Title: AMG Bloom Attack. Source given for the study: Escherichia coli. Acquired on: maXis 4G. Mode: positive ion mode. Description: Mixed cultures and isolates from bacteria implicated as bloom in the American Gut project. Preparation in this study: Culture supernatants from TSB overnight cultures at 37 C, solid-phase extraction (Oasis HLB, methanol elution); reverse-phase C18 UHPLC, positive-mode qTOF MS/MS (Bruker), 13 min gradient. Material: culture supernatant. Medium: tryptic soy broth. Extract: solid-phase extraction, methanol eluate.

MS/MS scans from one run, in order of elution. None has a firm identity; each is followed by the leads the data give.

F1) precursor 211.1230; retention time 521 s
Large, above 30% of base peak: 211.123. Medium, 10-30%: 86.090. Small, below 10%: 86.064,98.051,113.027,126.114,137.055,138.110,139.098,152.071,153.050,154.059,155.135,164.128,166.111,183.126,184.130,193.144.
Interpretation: Losses from the precursor: CO to 183.126.

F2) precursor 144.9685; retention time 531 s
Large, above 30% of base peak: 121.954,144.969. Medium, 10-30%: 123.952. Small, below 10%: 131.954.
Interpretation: Reads as inorganic or metal-containing ion. Estimated probability 0.80.

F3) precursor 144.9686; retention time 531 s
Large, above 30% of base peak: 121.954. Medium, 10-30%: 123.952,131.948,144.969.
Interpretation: Reads as inorganic or metal-containing ion. Estimated probability 0.80.

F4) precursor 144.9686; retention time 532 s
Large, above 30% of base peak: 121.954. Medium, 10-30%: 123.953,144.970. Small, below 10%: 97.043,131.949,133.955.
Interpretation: Reads as inorganic or metal-containing ion. Estimated probability 0.80.

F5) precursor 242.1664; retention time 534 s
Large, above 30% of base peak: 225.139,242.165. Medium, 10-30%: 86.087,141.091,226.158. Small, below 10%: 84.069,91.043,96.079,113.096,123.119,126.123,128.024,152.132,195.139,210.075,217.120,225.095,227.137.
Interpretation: Losses from the precursor: NH3 to 225.139. Tentative formulas, best first: C15H20N3+ (score 0.63, explains 32%). The first would be C15H19N3 as [M+H]+.

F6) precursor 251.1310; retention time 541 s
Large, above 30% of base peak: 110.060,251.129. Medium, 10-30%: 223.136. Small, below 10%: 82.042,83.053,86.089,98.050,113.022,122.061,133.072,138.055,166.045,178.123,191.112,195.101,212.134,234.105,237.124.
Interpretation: Losses from the precursor: NH3 to 234.105, CO to 223.136.

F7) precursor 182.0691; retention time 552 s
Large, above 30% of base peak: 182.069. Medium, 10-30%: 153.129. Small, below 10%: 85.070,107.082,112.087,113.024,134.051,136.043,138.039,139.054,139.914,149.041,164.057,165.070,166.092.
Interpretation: Losses from the precursor: H2O to 164.057. Low-mass fragments fit 113.024 C5H5O3+.

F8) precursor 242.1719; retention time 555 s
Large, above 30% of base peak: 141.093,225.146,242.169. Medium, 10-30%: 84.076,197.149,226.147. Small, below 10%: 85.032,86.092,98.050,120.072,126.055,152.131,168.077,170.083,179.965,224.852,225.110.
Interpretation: Losses from the precursor: NH3 to 225.146, CH3NO to 197.149.

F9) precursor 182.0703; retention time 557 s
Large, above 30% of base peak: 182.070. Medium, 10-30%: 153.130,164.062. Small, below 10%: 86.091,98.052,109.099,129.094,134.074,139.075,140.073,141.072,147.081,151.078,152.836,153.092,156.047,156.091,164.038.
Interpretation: No confident match or formula.

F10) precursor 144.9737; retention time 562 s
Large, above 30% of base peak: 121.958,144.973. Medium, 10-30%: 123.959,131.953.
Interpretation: Reads as inorganic or metal-containing ion. Estimated probability 0.80.

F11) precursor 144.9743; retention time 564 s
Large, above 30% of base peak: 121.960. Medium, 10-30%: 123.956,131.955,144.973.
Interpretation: Reads as inorganic or metal-containing ion. Estimated probability 0.80.

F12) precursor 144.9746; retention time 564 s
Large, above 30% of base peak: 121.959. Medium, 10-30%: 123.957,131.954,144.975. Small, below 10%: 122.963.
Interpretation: Reads as inorganic or metal-containing ion. Estimated probability 0.80.

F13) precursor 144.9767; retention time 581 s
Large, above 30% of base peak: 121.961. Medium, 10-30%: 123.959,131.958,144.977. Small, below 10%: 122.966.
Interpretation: Reads as inorganic or metal-containing ion. Estimated probability 0.80.

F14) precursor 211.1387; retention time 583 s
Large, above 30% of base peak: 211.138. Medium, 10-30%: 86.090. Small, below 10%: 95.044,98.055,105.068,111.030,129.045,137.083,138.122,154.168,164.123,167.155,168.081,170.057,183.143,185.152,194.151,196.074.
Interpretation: Losses from the precursor: CO to 183.143.

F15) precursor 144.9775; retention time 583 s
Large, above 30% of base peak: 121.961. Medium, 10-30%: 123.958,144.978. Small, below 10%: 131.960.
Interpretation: Reads as inorganic or metal-containing ion. This scan alone may not settle the call. Estimated probability 0.78.

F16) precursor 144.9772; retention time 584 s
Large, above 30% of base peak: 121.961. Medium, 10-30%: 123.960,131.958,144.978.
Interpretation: Reads as inorganic or metal-containing ion. Estimated probability 0.80.

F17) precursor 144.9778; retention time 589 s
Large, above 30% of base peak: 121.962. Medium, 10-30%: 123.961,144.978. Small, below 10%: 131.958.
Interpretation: Reads as inorganic or metal-containing ion. Estimated probability 0.80.

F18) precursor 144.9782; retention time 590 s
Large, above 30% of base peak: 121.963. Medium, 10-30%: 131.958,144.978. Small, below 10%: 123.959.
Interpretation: Reads as inorganic or metal-containing ion. This scan alone may not settle the call. Estimated probability 0.77.

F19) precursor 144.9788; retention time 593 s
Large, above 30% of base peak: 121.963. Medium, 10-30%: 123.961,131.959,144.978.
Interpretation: Reads as inorganic or metal-containing ion. Estimated probability 0.80.

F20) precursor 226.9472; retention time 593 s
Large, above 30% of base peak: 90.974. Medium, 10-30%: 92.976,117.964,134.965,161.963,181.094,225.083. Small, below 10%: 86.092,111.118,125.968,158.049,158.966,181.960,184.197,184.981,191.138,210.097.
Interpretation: Reads as inorganic or metal-containing ion. This scan alone may not settle the call. Estimated probability 0.72.

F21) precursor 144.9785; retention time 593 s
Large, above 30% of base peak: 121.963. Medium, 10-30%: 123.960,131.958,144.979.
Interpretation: Reads as inorganic or metal-containing ion. Estimated probability 0.80.

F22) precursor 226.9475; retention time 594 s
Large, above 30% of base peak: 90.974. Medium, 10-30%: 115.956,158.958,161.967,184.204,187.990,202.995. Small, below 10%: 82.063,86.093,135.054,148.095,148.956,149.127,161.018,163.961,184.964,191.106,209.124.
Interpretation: Reads as inorganic or metal-containing ion. This scan alone may not settle the call. Estimated probability 0.78.

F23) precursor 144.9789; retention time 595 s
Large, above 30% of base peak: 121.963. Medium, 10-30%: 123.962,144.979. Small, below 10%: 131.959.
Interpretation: Reads as inorganic or metal-containing ion. This scan alone may not settle the call. Estimated probability 0.65.

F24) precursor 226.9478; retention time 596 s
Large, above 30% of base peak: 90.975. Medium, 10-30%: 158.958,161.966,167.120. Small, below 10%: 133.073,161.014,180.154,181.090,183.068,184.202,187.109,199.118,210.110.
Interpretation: Reads as salt cluster ion (C3H3O6Na4+). Estimated probability 0.97.

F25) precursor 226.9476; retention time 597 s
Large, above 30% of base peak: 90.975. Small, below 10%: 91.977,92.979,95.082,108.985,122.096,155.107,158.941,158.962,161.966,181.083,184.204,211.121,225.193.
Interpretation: Reads as inorganic or metal-containing ion. This scan alone may not settle the call. Estimated probability 0.70.
